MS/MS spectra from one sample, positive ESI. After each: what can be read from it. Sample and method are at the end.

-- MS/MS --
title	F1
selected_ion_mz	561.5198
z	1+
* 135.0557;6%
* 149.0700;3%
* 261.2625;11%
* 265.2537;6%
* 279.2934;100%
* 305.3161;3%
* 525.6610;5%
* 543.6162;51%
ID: Ion formula probably C37H69O3+. This scan alone may not settle the call. Some main peaks are unassigned, so the spectrum may be mixed. tR 57.8 min.

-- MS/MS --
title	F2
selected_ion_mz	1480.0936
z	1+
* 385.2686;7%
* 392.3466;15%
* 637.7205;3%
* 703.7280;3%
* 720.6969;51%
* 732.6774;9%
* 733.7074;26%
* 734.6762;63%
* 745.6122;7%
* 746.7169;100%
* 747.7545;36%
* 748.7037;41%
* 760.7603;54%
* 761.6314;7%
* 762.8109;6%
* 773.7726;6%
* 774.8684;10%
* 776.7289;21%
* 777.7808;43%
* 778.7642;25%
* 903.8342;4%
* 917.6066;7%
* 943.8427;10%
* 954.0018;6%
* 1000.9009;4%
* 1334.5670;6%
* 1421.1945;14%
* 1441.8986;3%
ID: Ion formula probably C84H157N2O14P2+. Another ion of the same compound would help confirm this. Some main peaks are unassigned, so the spectrum may be mixed. tR 57.8 min.

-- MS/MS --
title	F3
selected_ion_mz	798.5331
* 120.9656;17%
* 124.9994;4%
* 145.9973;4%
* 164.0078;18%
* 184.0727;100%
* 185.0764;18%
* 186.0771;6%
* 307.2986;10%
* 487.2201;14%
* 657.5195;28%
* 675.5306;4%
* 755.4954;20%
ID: Ion formula probably C45H78NNaO7P+. Class: Glycerophospholipids. Confidence 0.85. tR 57.9 min.
Peak formulas, by exact mass: 164.0078 = C2H8NNaO4P+; 307.2986 = C21H39O+; 487.2201 = C25H37NaO6P+; 657.5195 = C43H70NaO3+; 755.4954 = C43H73NaO7P+ loss of C2H5N

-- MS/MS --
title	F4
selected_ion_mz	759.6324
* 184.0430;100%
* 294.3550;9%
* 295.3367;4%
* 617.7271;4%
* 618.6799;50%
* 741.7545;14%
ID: Likely the lipid PE-Cer 41:1;O2 (C43H87N2O6P, [M+H]+). This scan alone may not settle the call. Confidence 0.80. tR 58.0 min.

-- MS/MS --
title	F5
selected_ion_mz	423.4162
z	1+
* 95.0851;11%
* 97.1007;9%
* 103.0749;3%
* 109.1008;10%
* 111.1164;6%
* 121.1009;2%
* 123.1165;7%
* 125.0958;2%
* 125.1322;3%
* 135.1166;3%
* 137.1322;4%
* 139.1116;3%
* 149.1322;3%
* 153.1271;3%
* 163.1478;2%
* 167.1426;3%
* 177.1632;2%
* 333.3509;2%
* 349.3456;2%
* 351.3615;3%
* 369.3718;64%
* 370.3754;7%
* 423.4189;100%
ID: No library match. Candidate ion formulas, none certain: C28H55O2+ (95% of fragment height). If right, neutral C28H54O2, [M+H]+. If C28H55O2+: assigned ions: 369.3718 C24H49O2+, 351.3615 C24H47O+, 167.1426 C11H19O+, 153.1271 C10H17O+, 149.1322 C11H17+, 139.1116 C9H15O+, 137.1322 C10H17+, 135.1166 C10H15+, 125.1322 C9H17+, 123.1165 C9H15+, 111.1164 C8H15+, 109.1008 C8H13+, 97.1007 C7H13+, 95.0851 C7H11+. tR 58.1 min.

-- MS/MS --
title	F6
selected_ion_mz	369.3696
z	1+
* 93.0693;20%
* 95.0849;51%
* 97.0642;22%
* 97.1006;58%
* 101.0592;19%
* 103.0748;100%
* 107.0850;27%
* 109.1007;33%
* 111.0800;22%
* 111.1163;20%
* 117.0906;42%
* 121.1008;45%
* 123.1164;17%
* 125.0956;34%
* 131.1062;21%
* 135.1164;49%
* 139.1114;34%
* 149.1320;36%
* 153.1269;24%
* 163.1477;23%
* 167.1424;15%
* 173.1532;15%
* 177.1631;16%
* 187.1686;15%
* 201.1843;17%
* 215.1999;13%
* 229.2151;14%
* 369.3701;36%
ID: Ion formula probably C24H49O2+. Class: Fatty Acyls. Confidence 0.89. tR 58.1 min.
Peak formulas, by exact mass: 93.0693 = C7H9+; 95.0849 = C7H11+; 97.0642 = C6H9O+; 97.1006 = C7H13+; 101.0592 = C5H9O2+; 103.0748 = C5H11O2+; 107.0850 = C8H11+; 109.1007 = C8H13+; 111.0800 = C7H11O+; 111.1163 = C8H15+; 117.0906 = C6H13O2+; 121.1008 = C9H13+; 123.1164 = C9H15+; 125.0956 = C8H13O+; 131.1062 = C7H15O2+; 135.1164 = C10H15+; 139.1114 = C9H15O+; 149.1320 = C11H17+; 153.1269 = C10H17O+; 163.1477 = C12H19+; 167.1424 = C11H19O+; 173.1532 = C10H21O2+; 177.1631 = C13H21+; 187.1686 = C11H23O2+; 201.1843 = C12H25O2+; 215.1999 = C13H27O2+; 229.2151 = C14H29O2+; 369.3701 = precursor

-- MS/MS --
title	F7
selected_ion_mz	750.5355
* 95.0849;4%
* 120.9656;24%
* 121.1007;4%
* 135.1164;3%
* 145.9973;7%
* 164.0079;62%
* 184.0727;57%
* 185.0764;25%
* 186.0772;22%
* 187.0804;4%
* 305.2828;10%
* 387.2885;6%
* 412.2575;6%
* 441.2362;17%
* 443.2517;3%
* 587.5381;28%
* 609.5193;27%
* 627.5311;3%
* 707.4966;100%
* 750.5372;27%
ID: Composition C41H78NNaO7P+; not identified further. Class: Glycerophospholipids. This scan alone may not settle the call. Confidence 0.92. tR 58.1 min.
Peak formulas, by exact mass: 95.0849 = C7H11+; 145.9973 = C2H6NNaO3P+; 164.0079 = C2H8NNaO4P+; 305.2828 = C21H37O+; 387.2885 = C25H39O3+; 412.2575 = C20H40NNaO4P+; 441.2362 = C21H39NaO6P+; 587.5381 = C39H71O3+; 609.5193 = C39H70NaO3+; 707.4966 = C39H73NaO7P+ loss of C2H5N; 750.5372 = precursor

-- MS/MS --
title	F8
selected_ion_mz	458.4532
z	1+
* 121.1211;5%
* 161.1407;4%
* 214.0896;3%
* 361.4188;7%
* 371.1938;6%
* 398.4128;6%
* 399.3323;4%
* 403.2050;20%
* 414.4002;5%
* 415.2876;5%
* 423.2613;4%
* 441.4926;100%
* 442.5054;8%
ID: Ion formula probably C28H60NO3+. This scan alone may not settle the call. Some main peaks are unassigned, so the spectrum may be mixed. tR 58.2 min.

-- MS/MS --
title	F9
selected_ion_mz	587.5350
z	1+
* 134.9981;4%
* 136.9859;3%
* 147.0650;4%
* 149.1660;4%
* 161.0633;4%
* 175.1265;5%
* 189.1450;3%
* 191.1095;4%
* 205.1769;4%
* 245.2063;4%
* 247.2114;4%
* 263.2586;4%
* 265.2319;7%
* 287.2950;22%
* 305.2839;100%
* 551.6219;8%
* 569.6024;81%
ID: Ion formula probably C39H71O3+. This scan alone may not settle the call. tR 58.2 min.

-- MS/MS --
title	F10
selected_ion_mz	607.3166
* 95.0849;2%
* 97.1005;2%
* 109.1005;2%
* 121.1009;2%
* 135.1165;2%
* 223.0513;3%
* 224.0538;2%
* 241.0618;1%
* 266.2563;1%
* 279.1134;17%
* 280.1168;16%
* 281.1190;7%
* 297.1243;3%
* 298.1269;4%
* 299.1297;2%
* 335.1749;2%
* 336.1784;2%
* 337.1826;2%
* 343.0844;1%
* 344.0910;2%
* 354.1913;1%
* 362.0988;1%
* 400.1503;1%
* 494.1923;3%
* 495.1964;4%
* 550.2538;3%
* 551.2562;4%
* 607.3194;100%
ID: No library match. Formula: undetermined. Neutral losses: C4H8 to 551.2562. Small ions: 135.1165 C10H15+, 121.1009 C9H13+, 109.1005 C8H13+, 97.1005 C7H13+, 95.0849 C7H11+. tR 58.2 min.

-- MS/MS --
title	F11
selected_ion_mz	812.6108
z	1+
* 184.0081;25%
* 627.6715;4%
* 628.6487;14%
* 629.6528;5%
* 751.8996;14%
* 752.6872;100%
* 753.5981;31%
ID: Composition C46H87NO8P+; not identified further. This scan alone may not settle the call. Some main peaks are unassigned, so the spectrum may be mixed. tR 58.4 min.

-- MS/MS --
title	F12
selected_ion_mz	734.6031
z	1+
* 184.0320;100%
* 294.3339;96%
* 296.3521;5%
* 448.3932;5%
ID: Ion formula probably C41H85NO7P+. This scan alone may not settle the call. tR 58.4 min.

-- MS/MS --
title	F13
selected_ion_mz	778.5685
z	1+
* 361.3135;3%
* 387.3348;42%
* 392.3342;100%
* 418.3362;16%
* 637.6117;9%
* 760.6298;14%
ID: Composition C45H81NO7P+; not identified further. This scan alone may not settle the call. tR 58.5 min.

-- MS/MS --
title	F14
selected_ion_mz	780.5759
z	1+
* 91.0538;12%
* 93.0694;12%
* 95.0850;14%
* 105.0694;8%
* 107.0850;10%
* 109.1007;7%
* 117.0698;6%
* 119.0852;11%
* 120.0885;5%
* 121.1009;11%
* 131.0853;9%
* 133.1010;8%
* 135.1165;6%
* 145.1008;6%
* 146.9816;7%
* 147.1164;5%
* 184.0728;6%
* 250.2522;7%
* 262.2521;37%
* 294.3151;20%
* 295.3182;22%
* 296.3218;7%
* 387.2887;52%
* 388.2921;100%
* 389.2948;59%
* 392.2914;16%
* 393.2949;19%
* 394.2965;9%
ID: Ion formula probably C45H81NO7P+. Class: Glycerophospholipids. What was isolated is the M+2 isotope of that ion. Confidence 0.88. tR 58.5 min.

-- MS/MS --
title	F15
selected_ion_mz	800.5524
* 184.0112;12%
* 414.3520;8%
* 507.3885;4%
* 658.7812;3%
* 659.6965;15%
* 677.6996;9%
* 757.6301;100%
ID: Ion formula probably C45H80NNaO7P+. This scan alone may not settle the call. Some main peaks are unassigned, so the spectrum may be mixed. tR 58.7 min.

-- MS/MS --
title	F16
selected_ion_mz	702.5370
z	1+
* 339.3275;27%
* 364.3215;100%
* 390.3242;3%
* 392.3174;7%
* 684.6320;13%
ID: Ion formula probably C39H77NO7P+. This scan alone may not settle the call. tR 58.8 min.

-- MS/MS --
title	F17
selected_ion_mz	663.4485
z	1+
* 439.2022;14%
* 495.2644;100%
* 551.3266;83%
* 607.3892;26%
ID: Likely Tris(2,4-di-tert-butylphenyl)phosphate, CC(C)(C)c1ccc(OP(=O)(Oc2ccc(C(C)(C)C)cc2C(C)(C)C)Oc2ccc(C(C)(C)C)cc2C(C)(C)C)c(C(C)(C)C)c1 or a close isomer (C42H63O4P, [M+H]+). Class: Organic phosphoric acids and derivatives. Confidence 0.75. tR 58.8 min.
Candidates for C42H63O4P [M+H]+, with the chance of each: Tris(2,4-di-tert-butylphenyl)phosphate, CC(C)(C)c1ccc(OP(=O)(Oc2ccc(C(C)(C)C)cc2C(C)(C)C)Oc2ccc(C(C)(C)C)cc2C(C)(C)C)c(C(C)(C)C)c1 40%; tris(3,5-ditert-butylphenyl) phosphate, CC(C)(C)c1cc(OP(=O)(Oc2cc(C(C)(C)C)cc(C(C)(C)C)c2)Oc2cc(C(C)(C)C)cc(C(C)(C)C)c2)cc(C(C)(C)C)c1 4%; other 56%
Peak formulas, by exact mass: 439.2022 = C26H32O4P+; 495.2644 = C30H40O4P+; 551.3266 = C34H48O4P+; 607.3892 = C38H56O4P+ loss of C4H8

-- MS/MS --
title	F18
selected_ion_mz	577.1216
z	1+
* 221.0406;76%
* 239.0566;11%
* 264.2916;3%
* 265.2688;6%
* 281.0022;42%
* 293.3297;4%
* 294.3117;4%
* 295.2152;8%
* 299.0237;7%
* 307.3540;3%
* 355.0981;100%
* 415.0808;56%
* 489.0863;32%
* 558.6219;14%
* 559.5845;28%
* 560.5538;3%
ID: Likely siloxane background ion. This scan alone may not settle the call. Confidence 0.93. tR 58.8 min.

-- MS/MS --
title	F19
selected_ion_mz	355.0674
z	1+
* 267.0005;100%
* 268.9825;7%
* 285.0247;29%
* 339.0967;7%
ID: Likely siloxane background ion. This scan alone may not settle the call. Confidence 0.93. tR 58.8 min.

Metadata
Organism: Homo sapiens
Mass spectrometer: LTQ Orbitrap Velos
Preparation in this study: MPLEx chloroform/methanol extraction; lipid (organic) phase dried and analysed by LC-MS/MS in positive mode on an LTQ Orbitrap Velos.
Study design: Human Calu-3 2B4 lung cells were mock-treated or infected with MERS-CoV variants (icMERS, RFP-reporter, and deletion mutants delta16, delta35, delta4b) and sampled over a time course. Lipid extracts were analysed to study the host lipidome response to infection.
Time: 7 hours
Treatment: MERS-CoV expressing RFP infection
Material: Calu-3 2B4 cells
Method: lipidomics, positive mode
Study: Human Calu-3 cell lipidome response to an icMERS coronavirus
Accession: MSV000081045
